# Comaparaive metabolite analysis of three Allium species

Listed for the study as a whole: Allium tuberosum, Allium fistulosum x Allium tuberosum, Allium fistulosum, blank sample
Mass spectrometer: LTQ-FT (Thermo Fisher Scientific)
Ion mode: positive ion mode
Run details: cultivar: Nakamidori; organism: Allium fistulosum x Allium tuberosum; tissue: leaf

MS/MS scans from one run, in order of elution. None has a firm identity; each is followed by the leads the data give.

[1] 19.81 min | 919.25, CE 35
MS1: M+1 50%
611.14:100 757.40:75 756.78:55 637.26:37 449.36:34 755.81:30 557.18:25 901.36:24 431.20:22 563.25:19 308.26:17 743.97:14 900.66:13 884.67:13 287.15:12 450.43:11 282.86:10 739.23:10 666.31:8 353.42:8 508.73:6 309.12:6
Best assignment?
Best ion formula, uncertain: C42H47O23+.

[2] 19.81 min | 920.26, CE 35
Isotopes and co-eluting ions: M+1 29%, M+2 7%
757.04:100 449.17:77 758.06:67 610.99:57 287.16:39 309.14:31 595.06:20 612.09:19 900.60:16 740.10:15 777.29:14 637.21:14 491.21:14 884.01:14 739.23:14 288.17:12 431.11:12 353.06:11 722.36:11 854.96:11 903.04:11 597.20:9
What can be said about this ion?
Best ion formula, uncertain: C42H47O23+. The selected precursor is its M+1 isotope peak.

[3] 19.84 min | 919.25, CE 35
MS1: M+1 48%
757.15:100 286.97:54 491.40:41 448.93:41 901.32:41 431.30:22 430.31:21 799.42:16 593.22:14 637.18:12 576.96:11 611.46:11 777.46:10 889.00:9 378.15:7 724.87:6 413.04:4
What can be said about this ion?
Best ion formula, uncertain: C42H47O23+. A better scan would help confirm this.

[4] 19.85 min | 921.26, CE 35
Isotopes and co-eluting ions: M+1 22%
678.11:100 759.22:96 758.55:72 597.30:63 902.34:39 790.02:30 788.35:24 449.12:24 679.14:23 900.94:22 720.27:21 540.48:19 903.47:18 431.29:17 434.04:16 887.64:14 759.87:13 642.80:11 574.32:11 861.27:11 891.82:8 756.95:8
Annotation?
Best ion formula, uncertain: C42H47O23+. The selected precursor is its M+2 isotope peak.

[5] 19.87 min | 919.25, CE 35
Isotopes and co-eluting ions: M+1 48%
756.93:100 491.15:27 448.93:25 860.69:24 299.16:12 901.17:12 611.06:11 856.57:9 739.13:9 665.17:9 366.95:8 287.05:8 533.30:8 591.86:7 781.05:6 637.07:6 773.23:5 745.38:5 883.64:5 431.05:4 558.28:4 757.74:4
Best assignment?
Best ion formula, uncertain: C42H47O23+.

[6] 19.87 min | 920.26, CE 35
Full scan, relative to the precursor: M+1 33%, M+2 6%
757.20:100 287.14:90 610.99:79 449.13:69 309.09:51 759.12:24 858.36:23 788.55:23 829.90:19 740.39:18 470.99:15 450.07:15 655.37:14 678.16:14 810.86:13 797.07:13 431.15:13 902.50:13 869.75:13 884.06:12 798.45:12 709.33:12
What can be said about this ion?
Best ion formula, uncertain: C42H47O23+. The selected precursor is its M+1 isotope peak.

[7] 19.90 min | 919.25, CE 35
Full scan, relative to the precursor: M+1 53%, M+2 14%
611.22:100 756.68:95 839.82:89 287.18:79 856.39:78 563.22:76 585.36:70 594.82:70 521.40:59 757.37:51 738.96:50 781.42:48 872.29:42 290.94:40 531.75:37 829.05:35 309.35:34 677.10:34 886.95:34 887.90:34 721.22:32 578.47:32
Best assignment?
Best ion formula, uncertain: C42H47O23+. A better scan would help confirm this.

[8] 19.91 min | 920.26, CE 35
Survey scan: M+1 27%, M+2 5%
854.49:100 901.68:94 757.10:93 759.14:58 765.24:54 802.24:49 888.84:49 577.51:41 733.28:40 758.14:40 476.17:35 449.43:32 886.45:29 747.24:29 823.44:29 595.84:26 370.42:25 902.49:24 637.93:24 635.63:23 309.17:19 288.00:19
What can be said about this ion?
Best ion formula, uncertain: C42H47O23+. The selected precursor is its M+1 isotope peak.

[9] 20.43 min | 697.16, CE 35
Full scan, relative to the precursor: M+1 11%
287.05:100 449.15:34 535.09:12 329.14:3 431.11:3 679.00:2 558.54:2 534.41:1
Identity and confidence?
Best ion formula, uncertain: C30H33O19+.
Chance of each structure: Cyanidin 3-O-(6''-malonyl-3''-glucosyl-glucoside), O=C(O)CC(=O)OCC1OC(Oc2cc3c(O)cc(O)cc3[o+]c2-c2ccc(O)c(O)c2)C(O)C(OC2OC(CO)C(O)C(O)C2O)C1O as [M]+ (16%) | Luteolin 7-O-(6''-O-malonyl)-diglucoside, O=C(O)CC(=O)OCC1OC(OCC2OC(Oc3cc(O)c4c(=O)cc(-c5ccc(O)c(O)c5)oc4c3)C(O)C(O)C2O)C(O)C(O)C1O as [M+H]+ (4%) | other (80%)

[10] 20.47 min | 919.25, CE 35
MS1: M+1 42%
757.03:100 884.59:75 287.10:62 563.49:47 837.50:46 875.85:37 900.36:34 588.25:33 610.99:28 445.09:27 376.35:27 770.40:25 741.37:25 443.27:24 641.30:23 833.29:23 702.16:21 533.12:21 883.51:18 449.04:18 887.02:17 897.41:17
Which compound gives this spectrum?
Best ion formula, uncertain: C42H47O23+. A better scan would help confirm this.

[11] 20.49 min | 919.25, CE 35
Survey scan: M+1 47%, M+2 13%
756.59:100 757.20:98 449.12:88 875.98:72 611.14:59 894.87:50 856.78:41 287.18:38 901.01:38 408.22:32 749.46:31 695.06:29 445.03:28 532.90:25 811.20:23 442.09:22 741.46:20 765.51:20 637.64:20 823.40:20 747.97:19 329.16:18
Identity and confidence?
Best ion formula, uncertain: C42H47O23+.

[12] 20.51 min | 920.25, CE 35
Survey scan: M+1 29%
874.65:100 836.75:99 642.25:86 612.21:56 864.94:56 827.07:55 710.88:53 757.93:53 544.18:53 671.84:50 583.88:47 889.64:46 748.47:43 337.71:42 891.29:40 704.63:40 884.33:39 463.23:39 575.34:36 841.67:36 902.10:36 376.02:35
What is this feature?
Best ion formula, uncertain: C42H47O23+. The selected precursor is its M+1 isotope peak.

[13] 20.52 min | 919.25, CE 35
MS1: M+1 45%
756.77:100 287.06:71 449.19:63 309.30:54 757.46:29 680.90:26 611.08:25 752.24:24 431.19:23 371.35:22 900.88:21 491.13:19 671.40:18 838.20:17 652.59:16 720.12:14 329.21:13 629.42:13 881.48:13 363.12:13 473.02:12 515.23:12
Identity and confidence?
Best ion formula, uncertain: C42H47O23+.

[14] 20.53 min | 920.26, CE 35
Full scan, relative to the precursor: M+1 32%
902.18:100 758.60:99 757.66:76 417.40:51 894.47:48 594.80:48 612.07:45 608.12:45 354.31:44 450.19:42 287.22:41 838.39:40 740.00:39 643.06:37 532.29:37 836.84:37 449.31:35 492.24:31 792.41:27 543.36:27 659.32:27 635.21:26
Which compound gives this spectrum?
Best ion formula, uncertain: C42H47O23+. The selected precursor is its M+1 isotope peak.

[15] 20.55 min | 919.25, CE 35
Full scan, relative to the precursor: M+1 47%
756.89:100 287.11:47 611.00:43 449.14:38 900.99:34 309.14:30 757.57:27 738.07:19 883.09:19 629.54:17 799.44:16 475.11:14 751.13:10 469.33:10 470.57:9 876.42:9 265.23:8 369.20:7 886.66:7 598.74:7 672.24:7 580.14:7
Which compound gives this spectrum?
Best ion formula, uncertain: C42H47O23+. A better scan would help confirm this.

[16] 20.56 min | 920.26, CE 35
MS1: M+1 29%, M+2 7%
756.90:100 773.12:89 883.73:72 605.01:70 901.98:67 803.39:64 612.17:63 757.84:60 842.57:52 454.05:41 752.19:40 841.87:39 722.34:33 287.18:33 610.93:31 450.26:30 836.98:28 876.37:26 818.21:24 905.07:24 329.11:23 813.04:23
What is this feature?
Best ion formula, uncertain: C42H47O23+. The selected precursor is its M+1 isotope peak.

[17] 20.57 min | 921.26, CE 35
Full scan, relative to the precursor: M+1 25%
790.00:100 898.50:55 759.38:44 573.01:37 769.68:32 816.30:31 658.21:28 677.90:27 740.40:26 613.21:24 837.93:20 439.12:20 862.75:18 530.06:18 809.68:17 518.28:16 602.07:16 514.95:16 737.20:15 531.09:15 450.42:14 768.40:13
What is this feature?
Best ion formula, uncertain: C42H47O23+. The selected precursor is its M+2 isotope peak.

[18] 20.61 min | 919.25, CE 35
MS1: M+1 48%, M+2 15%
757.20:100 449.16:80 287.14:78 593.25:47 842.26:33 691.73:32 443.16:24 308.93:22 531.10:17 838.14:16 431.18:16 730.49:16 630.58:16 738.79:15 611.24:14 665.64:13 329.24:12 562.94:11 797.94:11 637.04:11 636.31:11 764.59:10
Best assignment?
[M]+ of C42H47O23; a weak lead is Delphinidin-3-coumaroyl rutinoside-5-glucoside, CC1OC(OCC2OC(Oc3cc4c(OC5OC(CO)C(O)C(O)C5O)cc(O)cc4[o+]c3-c3cc(O)c(O)c(O)c3)C(O)C(O)C2O)C(O)C(O)C1OC(=O)C=Cc1ccc(O)cc1 or something close to it.
Chance of each structure for C42H47O23 [M]+: Delphinidin-3-coumaroyl rutinoside-5-glucoside, CC1OC(OCC2OC(Oc3cc4c(OC5OC(CO)C(O)C(O)C5O)cc(O)cc4[o+]c3-c3cc(O)c(O)c(O)c3)C(O)C(O)C2O)C(O)C(O)C1OC(=O)C=Cc1ccc(O)cc1 (20%) | other (80%)

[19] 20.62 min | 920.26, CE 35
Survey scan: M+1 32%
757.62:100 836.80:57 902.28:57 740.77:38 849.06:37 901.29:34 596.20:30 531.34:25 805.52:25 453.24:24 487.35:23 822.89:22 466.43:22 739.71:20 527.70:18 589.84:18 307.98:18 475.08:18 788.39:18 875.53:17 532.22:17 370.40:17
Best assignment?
Best ion formula, uncertain: C42H47O23+. The selected precursor is its M+1 isotope peak.

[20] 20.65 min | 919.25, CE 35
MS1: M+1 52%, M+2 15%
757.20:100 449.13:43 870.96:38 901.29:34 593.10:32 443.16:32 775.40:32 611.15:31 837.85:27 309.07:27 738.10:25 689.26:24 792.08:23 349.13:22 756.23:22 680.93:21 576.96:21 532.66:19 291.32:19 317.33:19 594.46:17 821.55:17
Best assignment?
Best ion formula, uncertain: C42H47O23+. A better scan would help confirm this.

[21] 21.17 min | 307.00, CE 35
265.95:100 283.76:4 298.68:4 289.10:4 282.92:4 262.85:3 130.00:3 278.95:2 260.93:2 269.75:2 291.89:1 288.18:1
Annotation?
Likely inorganic or metal-containing ion.

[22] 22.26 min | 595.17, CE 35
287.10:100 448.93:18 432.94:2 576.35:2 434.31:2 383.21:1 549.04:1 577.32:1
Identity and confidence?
Best ion formula, uncertain: C27H31O15+. A better scan would help confirm this.
